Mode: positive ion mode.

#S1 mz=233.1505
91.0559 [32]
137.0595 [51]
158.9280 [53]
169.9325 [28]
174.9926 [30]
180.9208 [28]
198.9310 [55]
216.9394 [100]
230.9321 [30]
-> Ion formula C10H21N2O4+; adduct and structure open. This scan alone may not settle the call. Some main peaks are unassigned, so the spectrum may be mixed. Observed at 1.3 min.

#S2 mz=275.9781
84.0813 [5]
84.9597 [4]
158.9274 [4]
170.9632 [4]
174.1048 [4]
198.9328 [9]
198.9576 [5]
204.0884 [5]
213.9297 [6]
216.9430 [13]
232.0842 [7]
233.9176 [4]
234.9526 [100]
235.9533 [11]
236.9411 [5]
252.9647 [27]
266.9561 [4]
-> Likely inorganic or metal-containing ion. Observed at 1.3 min.

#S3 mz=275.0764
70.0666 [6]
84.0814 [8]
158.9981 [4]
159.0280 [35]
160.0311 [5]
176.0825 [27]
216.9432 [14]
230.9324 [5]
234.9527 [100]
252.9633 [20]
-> Likely inorganic or metal-containing ion. Observed at 0.7 min.

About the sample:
Organism or sample type: Mus musculus
MS platform: maXis
Study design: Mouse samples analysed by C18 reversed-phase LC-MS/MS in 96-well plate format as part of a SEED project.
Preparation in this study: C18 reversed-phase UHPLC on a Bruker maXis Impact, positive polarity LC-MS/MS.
Run details: method: C18 reversed-phase UHPLC, positive mode, maXis Impact
Project: SEED - select analysis files
